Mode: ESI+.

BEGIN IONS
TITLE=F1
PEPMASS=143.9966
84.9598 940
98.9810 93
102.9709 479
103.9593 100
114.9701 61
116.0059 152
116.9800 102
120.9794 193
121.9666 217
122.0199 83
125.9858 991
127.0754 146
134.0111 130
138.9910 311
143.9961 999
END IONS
Reads as inorganic or metal-containing ion. Estimated probability 0.80. Observed at 48 s.

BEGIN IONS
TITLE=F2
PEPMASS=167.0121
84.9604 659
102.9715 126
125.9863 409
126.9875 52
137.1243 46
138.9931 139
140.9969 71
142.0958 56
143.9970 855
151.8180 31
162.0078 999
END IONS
Reads as calcium adduct ion (CaC5H7N2O2+). Estimated probability 0.86. Observed at 58 s.

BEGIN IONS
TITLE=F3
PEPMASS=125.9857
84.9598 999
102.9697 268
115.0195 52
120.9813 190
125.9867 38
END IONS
Reads as calcium adduct ion (CaC3H4NO2+). Estimated probability 0.65. Observed at 59 s.

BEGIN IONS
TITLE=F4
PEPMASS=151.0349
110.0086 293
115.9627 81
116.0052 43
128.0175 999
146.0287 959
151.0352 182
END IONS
Reads as magnesium adduct ion (MgC5H7N2O2+). Estimated probability 0.56. Observed at 71 s.

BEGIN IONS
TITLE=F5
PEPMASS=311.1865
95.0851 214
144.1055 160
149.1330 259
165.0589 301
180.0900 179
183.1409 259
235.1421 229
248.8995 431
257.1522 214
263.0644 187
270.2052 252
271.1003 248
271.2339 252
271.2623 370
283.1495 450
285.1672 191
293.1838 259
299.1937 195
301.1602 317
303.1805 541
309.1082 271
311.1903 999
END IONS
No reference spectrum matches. No formula scored well. Losses from the precursor: C6H10O5 to 149.1330. Fragments with one fitting formula: 149.1330 C11H17+, 95.0851 C7H11+. Observed at 74 s.

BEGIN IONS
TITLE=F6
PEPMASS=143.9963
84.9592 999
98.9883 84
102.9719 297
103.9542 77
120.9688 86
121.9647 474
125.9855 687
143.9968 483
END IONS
Reads as inorganic or metal-containing ion. Estimated probability 0.80. Observed at 82 s.

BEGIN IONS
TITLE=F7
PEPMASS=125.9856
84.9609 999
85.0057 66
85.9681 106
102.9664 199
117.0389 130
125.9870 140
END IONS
Reads as calcium adduct ion (CaC3H4NO2+). A better scan would help confirm this. Estimated probability 0.85. Observed at 89 s.

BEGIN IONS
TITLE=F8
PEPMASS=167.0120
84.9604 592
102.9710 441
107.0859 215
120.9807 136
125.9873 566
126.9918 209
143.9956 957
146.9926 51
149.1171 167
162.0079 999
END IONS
Reads as calcium adduct ion (CaC5H7N2O2+). Estimated probability 0.86. Observed at 92 s.

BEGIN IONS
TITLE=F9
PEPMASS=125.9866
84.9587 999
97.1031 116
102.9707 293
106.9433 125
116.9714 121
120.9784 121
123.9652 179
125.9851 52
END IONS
Reads as inorganic or metal-containing ion. Estimated probability 0.80. Observed at 112 s.

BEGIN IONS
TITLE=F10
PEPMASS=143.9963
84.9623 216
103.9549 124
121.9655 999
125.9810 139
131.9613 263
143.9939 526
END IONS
Reads as inorganic or metal-containing ion. Estimated probability 0.80. Observed at 113 s.

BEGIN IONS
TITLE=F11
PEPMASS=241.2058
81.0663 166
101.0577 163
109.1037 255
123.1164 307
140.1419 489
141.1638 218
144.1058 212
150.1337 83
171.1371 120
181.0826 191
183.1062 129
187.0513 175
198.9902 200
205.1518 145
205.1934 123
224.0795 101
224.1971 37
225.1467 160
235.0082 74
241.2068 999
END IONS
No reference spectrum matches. No formula scored well. Observed at 228 s.

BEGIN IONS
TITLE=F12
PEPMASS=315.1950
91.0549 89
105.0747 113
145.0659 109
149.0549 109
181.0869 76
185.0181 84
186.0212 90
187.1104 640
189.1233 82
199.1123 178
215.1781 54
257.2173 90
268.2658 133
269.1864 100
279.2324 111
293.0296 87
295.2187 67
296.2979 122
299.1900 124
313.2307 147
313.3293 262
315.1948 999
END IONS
C20H27O3+; most likely C20H26O3 as [M+H]+. No structure assigned. Observed at 343 s.

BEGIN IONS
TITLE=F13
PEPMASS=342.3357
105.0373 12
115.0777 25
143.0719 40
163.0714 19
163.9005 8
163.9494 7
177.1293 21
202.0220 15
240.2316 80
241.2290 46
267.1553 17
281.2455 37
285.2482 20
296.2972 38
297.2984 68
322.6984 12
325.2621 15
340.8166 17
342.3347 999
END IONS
Tentative composition C21H44NO2+. Observed at 376 s.

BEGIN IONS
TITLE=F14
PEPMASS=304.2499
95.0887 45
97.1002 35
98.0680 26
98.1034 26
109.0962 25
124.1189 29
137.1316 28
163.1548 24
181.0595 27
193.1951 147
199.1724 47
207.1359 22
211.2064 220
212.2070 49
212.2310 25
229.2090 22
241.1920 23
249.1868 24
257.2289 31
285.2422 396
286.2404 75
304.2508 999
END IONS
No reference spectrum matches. No formula scored well. Losses from the precursor: H2O to 286.2404. Fragments with one fitting formula: 97.1002 C7H13+. Observed at 387 s.

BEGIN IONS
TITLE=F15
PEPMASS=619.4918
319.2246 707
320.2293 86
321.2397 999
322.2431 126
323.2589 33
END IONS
Tentative composition C38H67O6+. Estimated probability 0.81. Observed at 392 s.
Peak formulas, by exact mass: 319.2246 C20H31O3+; 321.2397 C20H33O3+

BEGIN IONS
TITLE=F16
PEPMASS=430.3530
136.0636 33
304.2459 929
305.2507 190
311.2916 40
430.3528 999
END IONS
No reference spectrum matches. Ranked ion formulas (unconfirmed): C24H48NO5+, score 0.35. Observed at 438 s.

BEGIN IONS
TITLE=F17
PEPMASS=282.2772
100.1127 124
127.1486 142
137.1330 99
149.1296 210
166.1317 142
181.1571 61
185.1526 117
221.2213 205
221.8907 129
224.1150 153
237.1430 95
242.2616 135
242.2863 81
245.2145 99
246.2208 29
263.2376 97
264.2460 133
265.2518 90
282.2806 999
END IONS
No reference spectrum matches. No formula scored well. Losses from the precursor: NH3 to 265.2518. Observed at 455 s.

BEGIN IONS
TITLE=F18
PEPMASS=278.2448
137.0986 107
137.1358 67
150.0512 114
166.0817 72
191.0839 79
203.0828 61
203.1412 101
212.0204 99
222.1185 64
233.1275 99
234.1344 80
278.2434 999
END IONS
Tentative composition C16H33NNaO+. This ion alone may not settle the call. Observed at 481 s.

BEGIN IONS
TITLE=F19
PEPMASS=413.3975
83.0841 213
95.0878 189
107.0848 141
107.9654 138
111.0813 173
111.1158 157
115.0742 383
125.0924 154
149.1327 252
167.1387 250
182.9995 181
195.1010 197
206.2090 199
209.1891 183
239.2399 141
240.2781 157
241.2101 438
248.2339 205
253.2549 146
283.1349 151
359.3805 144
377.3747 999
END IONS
Tentative composition C26H53O3+. Observed at 523 s.

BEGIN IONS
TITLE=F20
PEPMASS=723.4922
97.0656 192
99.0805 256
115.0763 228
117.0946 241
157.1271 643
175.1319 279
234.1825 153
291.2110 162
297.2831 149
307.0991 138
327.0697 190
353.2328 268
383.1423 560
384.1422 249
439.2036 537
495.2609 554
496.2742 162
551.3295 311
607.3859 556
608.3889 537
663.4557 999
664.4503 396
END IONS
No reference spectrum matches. No formula scored well. Fragments with one fitting formula: 115.0763 C6H11O2+, 97.0656 C6H9O+. Observed at 558 s.

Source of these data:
Sample origin: Homo sapiens
Acquired on: maXis
Preparation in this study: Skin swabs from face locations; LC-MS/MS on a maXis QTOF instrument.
Treatment: Colgate facial cleanser
Material: facial skin swab
Time: day 14, 84 hours after use
Project: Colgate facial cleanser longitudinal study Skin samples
Tags: Facial cleanser, skin, temporal
